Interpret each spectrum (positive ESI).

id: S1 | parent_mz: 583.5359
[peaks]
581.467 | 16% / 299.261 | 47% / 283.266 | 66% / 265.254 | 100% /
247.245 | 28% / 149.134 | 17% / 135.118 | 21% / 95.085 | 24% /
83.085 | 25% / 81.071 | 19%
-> Low-mass fragments fit 95.085 C7H11+, 83.085 C6H11+. No confident formula. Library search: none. RT = 553 s

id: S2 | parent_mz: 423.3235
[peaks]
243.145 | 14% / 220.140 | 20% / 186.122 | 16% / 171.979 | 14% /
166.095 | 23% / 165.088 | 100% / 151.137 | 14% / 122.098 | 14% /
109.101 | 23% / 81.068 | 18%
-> Ion formula C29H43O2+; adduct and structure open. A better scan would help confirm this. Much of the strong signal is not assigned to this ion. RT = 496 s

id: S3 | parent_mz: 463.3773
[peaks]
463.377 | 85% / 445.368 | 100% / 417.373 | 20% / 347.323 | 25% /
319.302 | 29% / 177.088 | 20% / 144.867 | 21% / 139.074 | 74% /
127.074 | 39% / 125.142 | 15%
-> Ion formula C29H51O4+; adduct and structure open. A better scan would help confirm this. RT = 482 s

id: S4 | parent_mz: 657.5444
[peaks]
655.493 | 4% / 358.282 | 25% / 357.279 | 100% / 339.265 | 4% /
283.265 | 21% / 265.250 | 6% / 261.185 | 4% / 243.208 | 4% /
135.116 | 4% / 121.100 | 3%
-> C42H73O5+; most likely C42H72O5 as [M+H]+. No structure assigned. Likely class: Steroids and steroid derivatives. RT = 499 s.
Ranked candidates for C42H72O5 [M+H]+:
- 30% CCCCCCCCC=CCCCCCCCC(=O)OC1CCC2(C)C(CCC3C2CC(O)C2(C)C(C(C)CCC(=O)O)CCC32)C1
- 7% CCCCCCCCC=CCCCCCCCC(=O)OC1CCC2(C)C(C1)CC(O)C1C2CCC2(C)C(C(C)CCC(=O)O)CCC12 (in silico)
- 63% other
Peaks:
- 135.116: C10H15+
- 243.208: C18H27+
- 265.250: C18H33O+
- 357.279: C24H37O2+

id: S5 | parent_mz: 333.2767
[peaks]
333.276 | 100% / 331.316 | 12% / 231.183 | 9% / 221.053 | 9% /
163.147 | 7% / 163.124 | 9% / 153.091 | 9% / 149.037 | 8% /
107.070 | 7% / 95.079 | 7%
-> Ion formula C20H38NaO2+; adduct and structure open. Another ion of the same compound would help confirm this. RT = 504 s

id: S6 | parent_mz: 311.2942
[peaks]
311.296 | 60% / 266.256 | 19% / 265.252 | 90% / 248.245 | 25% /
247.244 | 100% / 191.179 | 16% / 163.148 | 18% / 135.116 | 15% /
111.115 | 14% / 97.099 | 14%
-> Neutral losses: C2H6O to 265.252. No confident formula. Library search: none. RT = 502 s

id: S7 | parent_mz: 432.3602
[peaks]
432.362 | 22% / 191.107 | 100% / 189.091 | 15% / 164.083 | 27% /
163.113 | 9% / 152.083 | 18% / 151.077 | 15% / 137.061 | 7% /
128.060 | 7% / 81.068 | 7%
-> Tentative formulas, best first: C24H51NO3P+ 0.09. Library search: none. RT = 474 s

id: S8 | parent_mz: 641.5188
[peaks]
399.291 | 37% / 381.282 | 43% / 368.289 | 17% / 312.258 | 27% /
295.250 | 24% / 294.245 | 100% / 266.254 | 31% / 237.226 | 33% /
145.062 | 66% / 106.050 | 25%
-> Low-mass fragments fit 106.050 C3H8NO3+. No confident formula. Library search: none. RT = 526 s

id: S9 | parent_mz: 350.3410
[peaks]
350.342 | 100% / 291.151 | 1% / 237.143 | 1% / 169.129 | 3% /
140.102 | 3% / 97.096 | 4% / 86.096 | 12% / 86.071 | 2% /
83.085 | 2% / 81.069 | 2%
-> C23H44NO+; most likely C23H43NO as [M+H]+. No structure assigned. RT = 499 s.
Peaks:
- 81.069: C6H9+
- 83.085: C6H11+
- 86.096: C5H12N+
- 350.342: precursor

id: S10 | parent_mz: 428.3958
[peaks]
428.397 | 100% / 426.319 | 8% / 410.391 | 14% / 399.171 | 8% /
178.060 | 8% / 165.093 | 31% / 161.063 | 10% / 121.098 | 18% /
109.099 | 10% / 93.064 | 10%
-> No confident formula. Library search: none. RT = 543 s

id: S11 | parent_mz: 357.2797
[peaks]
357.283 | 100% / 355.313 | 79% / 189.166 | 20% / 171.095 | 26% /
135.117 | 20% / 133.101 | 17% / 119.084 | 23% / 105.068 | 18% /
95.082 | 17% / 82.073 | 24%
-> Low-mass fragments fit 135.117 C10H15+, 133.101 C10H13+, 119.084 C9H11+. No confident formula. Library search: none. RT = 511 s

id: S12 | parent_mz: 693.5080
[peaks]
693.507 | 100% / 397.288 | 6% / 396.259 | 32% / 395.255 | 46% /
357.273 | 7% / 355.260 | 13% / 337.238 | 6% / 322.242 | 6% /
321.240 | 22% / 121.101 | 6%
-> Tentatively cholic acid-C18:2, CCCCCC=CCC=CCCCCCCCC(=O)OC1CCC2(C)C(C1)CC(O)C1C2CC(O)C2(C)C(C(C)CCC(=O)O)CCC12 or a related isomer (C42H70O6, [M+Na]+). Another ion of the same compound would help confirm this. RT = 492 s.
Peaks:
- 121.101: C9H13+
- 337.238: C20H33O4+
- 357.273: C22H38NaO2+
- 693.507: precursor

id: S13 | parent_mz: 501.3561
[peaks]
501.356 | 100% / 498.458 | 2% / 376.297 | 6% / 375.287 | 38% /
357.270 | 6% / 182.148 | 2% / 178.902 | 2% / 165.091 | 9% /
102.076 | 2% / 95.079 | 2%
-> Ion formula probably C29H50NaO5+. Another ion of the same compound would help confirm this. RT = 486 s.
Peaks:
- 165.091: C10H13O2+
- 376.297: C24H40O3+•
- 501.356: precursor

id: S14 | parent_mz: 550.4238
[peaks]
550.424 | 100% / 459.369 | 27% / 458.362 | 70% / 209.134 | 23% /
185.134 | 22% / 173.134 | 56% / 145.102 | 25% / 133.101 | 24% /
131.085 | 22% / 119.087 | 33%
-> Low-mass fragments fit 133.101 C10H13+, 131.085 C10H11+. No confident formula. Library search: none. RT = 539 s

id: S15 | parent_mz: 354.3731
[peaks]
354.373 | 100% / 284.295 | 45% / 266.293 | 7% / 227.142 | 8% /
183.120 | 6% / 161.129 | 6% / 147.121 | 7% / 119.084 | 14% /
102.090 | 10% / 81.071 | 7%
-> Ion formula probably C23H48NO+. RT = 494 s

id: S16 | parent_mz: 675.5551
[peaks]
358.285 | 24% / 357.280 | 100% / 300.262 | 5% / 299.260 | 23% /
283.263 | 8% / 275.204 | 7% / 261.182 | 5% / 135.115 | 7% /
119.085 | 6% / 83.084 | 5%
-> C42H75O6+; most likely C42H74O6 as [M+H]+. No structure assigned. RT = 504 s

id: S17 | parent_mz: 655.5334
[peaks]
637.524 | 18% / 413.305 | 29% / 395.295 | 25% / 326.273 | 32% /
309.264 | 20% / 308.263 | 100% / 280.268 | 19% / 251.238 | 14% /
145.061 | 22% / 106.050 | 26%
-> Ion formula probably C42H71O5+. A better scan would help confirm this. Much of the strong signal is not assigned to this ion. RT = 543 s

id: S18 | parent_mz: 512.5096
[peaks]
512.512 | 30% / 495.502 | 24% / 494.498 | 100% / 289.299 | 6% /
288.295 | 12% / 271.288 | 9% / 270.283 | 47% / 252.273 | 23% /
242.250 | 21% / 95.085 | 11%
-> Neutral losses: H2O to 494.498. Low-mass fragments fit 95.085 C7H11+. No confident formula. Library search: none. RT = 542 s

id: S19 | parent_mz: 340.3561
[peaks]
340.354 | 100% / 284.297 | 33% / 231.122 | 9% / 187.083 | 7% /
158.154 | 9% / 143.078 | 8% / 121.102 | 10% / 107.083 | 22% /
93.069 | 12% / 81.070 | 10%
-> Ion formula C22H46NO+; adduct and structure open. A better scan would help confirm this. RT = 479 s

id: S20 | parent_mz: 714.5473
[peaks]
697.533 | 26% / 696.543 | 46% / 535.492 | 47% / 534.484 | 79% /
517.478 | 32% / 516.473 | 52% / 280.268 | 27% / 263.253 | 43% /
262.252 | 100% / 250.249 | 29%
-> Probably HexCer 34:2;O3, C40H75NO9, as [M+H]+. RT = 484 s.
Peaks:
- 262.252: C18H32N+
- 517.478: C31H65O5+
- 534.484: C34H64NO3+

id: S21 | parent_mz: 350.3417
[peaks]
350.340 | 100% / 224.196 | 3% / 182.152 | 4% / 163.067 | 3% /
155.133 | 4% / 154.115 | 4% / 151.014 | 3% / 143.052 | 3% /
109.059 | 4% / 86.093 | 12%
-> Ion formula probably C23H44NO+. A better scan would help confirm this. RT = 479 s

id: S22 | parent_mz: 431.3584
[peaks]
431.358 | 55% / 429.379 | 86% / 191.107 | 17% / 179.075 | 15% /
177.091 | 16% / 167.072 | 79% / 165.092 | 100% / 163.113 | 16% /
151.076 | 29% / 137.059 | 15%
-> No confident formula. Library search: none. RT = 532 s

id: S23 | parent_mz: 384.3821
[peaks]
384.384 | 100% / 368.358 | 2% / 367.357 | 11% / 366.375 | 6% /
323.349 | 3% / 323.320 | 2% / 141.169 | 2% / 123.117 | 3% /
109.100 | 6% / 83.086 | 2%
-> Ion formula C24H50NO2+; adduct and structure open. RT = 489 s

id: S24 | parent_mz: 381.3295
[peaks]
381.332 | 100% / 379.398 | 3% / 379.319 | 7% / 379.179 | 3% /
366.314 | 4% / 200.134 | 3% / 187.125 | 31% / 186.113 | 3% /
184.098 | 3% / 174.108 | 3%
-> No confident formula. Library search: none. RT = 527 s

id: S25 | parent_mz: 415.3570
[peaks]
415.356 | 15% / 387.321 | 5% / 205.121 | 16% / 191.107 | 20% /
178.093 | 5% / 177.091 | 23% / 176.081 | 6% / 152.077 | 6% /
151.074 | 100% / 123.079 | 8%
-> Ion formula probably C28H47O2+. A better scan would help confirm this. RT = 501 s.
Ranked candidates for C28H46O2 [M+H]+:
- 8% CC(=CCCC1(C)CCc2cc(O)c(C)c(C)c2O1)CCCC(C)CCCC(C)C
- 7% CC(=CCCC(C)CCCC1(C)CCc2cc(O)c(C)c(C)c2O1)CCCC(C)C
- 7% CC(C)=CCCC(C)CCCC(C)CCCC1(C)CCc2cc(O)c(C)c(C)c2O1
- 7% dehydro-gamma-tocopherol, Cc1c(O)cc2c(c1C)OC(C)(CCCC(C)CCCC(C)CCCC(C)C)C=C2
- 6% CC(=CCCC(C)CCCC1(C)CCc2c(C)c(O)cc(C)c2O1)CCCC(C)C
- 65% other
Peaks:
- 151.074: C9H11O2+
- 205.121: C13H17O2+
- 415.356: precursor

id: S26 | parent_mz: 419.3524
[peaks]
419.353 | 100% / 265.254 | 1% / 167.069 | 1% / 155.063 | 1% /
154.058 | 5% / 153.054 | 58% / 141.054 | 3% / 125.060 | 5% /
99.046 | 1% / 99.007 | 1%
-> Low-mass fragments fit 153.054 C8H9O3+, 125.060 C7H9O2+. No confident formula. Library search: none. RT = 517 s

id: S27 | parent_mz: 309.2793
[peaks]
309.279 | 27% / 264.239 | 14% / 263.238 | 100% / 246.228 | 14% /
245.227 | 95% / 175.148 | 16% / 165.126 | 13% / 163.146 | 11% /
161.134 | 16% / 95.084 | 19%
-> Ion formula C20H37O2+; adduct and structure open. A better scan would help confirm this. RT = 475 s

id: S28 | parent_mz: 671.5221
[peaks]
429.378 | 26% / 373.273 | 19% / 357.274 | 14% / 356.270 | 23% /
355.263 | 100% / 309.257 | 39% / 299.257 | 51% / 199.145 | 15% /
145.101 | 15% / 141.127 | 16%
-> C42H71O6+; most likely C42H70O6 as [M+H]+. No structure assigned. Likely class: Steroids and steroid derivatives. RT = 499 s.
Peaks:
- 141.127: C9H17O+
- 145.101: C11H13+
- 299.257: C18H35O3+
- 309.257: C23H33+
- 355.263: C24H35O2+
- 356.270: C24H36O2+•
- 373.273: C24H37O3+

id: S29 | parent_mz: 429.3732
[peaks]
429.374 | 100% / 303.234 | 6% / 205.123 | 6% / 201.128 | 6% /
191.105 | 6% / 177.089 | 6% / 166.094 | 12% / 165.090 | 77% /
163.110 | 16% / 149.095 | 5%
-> Tentative formulas, best first: C29H49O2+ 0.91. Assuming C29H49O2+: peaks explained: 177.089 C11H13O2+, 165.090 C10H13O2+, 163.110 C11H15O+, 149.095 C10H13O+. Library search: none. RT = 521 s

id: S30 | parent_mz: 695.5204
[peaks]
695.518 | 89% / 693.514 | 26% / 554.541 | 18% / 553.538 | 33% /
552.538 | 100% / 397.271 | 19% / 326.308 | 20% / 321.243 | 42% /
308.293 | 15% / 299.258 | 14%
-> Ion formula probably C42H72NaO6+. Another ion of the same compound would help confirm this. RT = 506 s

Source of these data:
Source: Homo sapiens
MS platform: maXis
Sample metadata: clinical group: healthy; material: feces; extract: methanol-water (1:1); method: reverse phase C18, ESI positive, maXis II
Project: twin study
